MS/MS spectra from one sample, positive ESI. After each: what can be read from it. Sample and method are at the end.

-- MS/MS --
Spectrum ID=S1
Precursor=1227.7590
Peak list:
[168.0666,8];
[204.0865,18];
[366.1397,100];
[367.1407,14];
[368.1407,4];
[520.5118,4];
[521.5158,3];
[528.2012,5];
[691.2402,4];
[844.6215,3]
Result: [M+H]+ of C60H110N2O23; a weak lead is CCCCCCCCCCCCCC=CC(O)C(COC1OC(CO)C(OC2OC(CO)C(OC3OC(CO)C(O)C(O)C3NC(C)=O)C(OC3OC(CO)C(O)C(O)C3O)C2O)C(O)C1O)NC(=O)CCCCCCCCCCCCCCC or something close to it. Confidence 0.51. Elutes at 7.5 min.
Peak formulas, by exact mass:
168.0666: C8H10NO3+
366.1397: C24H18N2O2+•

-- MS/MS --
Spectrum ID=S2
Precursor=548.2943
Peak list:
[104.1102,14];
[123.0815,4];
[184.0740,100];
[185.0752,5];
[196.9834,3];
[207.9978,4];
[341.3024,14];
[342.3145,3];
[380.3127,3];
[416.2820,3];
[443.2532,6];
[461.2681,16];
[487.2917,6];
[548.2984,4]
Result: Composition C24H48NNaO9P+; not identified further. Likely class: Glycerophospholipids. This scan alone may not settle the call. Confidence 0.96. Elutes at 7.5 min.
Peak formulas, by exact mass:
123.0815: C8H11O+
461.2681: C21H43NaO7P+
548.2984: C24H48NNaO9P+ precursor

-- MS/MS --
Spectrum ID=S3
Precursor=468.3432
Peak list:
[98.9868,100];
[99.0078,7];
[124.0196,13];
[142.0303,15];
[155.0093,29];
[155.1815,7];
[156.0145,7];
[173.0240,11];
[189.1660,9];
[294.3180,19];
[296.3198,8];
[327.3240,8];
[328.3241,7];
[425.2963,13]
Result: Composition C23H51NO6P+; not identified further. Elutes at 7.5 min.

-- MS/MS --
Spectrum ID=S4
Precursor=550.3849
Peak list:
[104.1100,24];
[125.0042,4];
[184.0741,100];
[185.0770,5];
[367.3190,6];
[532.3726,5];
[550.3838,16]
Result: Composition C28H57NO7P+; not identified further. This scan alone may not settle the call. Confidence 0.98. Elutes at 7.5 min.

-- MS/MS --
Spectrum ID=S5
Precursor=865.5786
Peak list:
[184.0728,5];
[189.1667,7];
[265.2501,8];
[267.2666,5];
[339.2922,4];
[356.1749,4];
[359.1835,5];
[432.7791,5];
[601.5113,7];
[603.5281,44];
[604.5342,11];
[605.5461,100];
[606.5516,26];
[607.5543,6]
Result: Ion formula probably C45H86O13P+. Confidence 0.58. Elutes at 7.5 min.
Peak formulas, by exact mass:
189.1667: C14H21+
359.1835: C28H23+
601.5113: C35H69O7+
603.5281: C35H71O7+

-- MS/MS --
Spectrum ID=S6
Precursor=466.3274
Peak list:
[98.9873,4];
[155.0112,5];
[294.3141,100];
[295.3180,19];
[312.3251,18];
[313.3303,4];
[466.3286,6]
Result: Composition C23H49NO6P+; not identified further. This scan alone may not settle the call. Elutes at 7.5 min.

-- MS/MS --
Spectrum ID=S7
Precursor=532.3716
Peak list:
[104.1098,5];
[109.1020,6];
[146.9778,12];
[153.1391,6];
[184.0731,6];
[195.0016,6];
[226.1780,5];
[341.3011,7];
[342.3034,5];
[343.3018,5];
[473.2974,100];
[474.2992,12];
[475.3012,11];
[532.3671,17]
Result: Composition C26H56NNaO6P+; not identified further. Elutes at 7.6 min.

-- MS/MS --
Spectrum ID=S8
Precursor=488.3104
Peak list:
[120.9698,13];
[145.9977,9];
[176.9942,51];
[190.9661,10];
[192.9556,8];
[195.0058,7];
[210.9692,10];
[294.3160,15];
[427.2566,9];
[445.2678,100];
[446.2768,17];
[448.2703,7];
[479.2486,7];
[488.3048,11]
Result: Composition C23H48NNaO6P+; not identified further. This scan alone may not settle the call. Elutes at 7.6 min.

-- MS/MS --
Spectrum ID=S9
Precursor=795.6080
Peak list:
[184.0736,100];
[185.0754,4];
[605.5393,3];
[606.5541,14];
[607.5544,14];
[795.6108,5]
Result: Ion formula probably C46H85NO7P+. The selected precursor is its M+1 isotope peak. Elutes at 7.6 min.

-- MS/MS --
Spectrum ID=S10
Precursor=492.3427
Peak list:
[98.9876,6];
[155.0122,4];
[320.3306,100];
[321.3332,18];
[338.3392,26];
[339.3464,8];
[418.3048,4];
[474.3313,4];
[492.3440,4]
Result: Ion formula probably C25H51NO6P+. This scan alone may not settle the call. Elutes at 7.7 min.

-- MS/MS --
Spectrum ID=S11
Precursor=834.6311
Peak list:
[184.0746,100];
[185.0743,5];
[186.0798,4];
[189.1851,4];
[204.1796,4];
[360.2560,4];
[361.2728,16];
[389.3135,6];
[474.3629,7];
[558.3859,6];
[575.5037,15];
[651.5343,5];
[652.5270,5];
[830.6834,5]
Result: Ion formula probably C49H89NO7P+. This scan alone may not settle the call. Confidence 0.70. Elutes at 7.7 min.
Peak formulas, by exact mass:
474.3629: C29H48NO4+

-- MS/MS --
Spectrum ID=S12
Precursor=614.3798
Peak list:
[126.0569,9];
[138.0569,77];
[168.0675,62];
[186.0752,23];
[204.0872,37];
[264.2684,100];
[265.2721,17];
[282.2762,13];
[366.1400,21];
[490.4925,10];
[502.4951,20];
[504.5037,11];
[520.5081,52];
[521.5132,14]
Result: Fragments with one fitting formula: 168.0675 C8H10NO3+, 138.0569 C7H8NO2+, 126.0569 C6H8NO2+. No formula scored well. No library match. Elutes at 7.8 min.

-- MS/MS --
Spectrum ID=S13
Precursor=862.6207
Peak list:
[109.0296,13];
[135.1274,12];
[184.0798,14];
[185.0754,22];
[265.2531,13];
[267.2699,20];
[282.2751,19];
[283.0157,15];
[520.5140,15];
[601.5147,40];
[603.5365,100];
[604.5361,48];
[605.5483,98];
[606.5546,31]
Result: Ion formula probably C46H88NO13+. This scan alone may not settle the call. Elutes at 7.8 min.

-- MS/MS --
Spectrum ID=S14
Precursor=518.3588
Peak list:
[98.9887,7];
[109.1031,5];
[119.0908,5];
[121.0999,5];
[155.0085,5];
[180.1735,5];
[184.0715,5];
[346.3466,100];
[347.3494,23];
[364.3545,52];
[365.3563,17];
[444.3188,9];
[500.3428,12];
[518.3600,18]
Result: Composition C27H53NO6P+; not identified further. This scan alone may not settle the call. Elutes at 7.9 min.

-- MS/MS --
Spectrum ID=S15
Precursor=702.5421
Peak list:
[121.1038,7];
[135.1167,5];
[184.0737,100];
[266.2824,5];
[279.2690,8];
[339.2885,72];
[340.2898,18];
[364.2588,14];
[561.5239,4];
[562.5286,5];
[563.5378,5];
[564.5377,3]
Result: Composition C39H77NO7P+; not identified further. This scan alone may not settle the call. Elutes at 7.9 min.

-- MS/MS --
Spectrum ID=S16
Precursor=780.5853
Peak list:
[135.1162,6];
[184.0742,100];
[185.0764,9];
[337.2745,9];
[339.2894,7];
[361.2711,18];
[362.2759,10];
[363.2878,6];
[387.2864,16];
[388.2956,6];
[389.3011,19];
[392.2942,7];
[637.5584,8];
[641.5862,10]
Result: Ion formula probably C45H83NO7P+. Likely class: Glycerophospholipids. This scan alone may not settle the call. Confidence 0.79. Elutes at 7.9 min.
Peak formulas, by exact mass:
637.5584: C36H78O6P+

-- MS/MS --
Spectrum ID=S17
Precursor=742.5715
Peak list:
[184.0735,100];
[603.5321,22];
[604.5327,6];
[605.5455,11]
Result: Ion formula probably C42H81NO7P+. This scan alone may not settle the call. Elutes at 8.0 min.

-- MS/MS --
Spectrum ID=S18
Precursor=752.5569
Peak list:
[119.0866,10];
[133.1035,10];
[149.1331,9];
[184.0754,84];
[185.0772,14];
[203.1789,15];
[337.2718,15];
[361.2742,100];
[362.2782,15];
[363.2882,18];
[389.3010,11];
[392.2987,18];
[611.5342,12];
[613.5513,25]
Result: Composition C43H79NO7P+; not identified further. Elutes at 8.0 min.

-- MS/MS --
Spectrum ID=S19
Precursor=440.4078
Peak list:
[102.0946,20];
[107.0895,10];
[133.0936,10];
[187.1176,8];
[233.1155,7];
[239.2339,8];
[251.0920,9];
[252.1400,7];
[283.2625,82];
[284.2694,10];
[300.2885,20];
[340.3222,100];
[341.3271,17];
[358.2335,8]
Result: Ion formula probably C27H54NO3+. This scan alone may not settle the call. Elutes at 8.0 min.

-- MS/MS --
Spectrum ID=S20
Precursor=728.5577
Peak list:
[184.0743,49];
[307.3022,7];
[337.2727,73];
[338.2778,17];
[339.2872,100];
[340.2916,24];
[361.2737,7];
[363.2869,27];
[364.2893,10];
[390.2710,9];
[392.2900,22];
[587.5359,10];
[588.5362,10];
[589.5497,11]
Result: Composition C41H79NO7P+; not identified further. Elutes at 8.0 min.

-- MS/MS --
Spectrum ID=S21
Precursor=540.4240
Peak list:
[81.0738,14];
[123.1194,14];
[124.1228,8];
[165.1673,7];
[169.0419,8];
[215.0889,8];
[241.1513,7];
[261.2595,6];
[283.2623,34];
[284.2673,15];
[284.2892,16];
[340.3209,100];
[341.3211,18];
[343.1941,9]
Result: Ion formula probably C31H58NO6+. Elutes at 8.1 min.

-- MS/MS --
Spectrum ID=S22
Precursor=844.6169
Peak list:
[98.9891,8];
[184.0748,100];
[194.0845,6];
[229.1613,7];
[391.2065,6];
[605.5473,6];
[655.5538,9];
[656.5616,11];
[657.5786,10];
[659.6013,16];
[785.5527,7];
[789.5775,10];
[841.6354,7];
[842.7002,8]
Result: Tentatively the lipid PC O-42:8 (C50H86NO7P, [M+H]+). This scan alone may not settle the call. Confidence 0.67. Elutes at 8.1 min.
Peak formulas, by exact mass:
229.1613: C16H21O+
391.2065: C22H32O4P+
659.6013: C43H79O4+
785.5527: C47H78O7P+
789.5775: C46H80NO7P+•

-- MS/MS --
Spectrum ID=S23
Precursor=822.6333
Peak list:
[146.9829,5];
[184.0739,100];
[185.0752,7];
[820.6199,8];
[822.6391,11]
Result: Composition C48H89NO7P+; not identified further. This scan alone may not settle the call. Elutes at 8.2 min.

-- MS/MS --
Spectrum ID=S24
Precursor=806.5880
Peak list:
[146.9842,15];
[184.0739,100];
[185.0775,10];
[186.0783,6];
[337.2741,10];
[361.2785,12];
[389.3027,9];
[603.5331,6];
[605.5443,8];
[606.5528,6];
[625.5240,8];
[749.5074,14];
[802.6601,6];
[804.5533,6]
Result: Ion formula probably C43H85NO10P+. This scan alone may not settle the call. Elutes at 8.2 min.

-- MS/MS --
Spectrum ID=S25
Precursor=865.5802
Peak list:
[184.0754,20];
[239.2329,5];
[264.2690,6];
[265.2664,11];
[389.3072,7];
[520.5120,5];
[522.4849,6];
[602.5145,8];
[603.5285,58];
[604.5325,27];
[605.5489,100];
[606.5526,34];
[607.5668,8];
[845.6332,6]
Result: Ion formula probably C45H86O13P+. Confidence 0.58. Elutes at 8.2 min.
Peak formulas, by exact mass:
389.3072: C25H41O3+
603.5285: C35H71O7+

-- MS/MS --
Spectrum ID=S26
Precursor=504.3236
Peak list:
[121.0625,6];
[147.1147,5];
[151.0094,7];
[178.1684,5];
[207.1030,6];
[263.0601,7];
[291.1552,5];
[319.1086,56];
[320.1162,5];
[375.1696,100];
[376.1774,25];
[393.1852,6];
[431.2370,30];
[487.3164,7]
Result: Ion formula probably C29H47NO4P+. This ion alone may not settle the call. Elutes at 8.2 min.

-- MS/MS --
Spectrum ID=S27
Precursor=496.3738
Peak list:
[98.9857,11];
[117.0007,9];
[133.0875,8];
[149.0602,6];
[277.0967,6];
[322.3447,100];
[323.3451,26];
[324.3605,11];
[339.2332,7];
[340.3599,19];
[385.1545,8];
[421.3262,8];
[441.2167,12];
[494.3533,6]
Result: Composition C25H55NO6P+; not identified further. This scan alone may not settle the call. Elutes at 8.3 min.

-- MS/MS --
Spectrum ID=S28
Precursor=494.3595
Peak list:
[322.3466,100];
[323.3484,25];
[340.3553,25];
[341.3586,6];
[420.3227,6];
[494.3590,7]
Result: Composition C25H53NO6P+; not identified further. This scan alone may not settle the call. Elutes at 8.4 min.

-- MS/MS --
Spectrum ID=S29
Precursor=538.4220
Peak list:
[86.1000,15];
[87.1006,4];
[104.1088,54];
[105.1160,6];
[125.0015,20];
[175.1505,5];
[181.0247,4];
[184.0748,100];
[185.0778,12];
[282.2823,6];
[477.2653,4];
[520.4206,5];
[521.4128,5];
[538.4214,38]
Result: Tentatively the lipid LPC O-20:0 (C28H60NO6P, [M+H]+). Confidence 0.65. Elutes at 8.4 min.
Peak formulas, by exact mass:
104.1088: C5H14NO+
125.0015: C2H6O4P+
175.1505: C13H19+
282.2823: C18H36NO+
520.4206: C28H59NO5P+

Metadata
Species: Homo sapiens
MS platform: maXis
Method: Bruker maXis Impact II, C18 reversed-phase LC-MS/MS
Material: sputum
Extract: ethyl acetate and methanol
Clinical group: cystic fibrosis
Project: Longitudinal CF Sputum Samples
Tags: Cystic Fibrosis
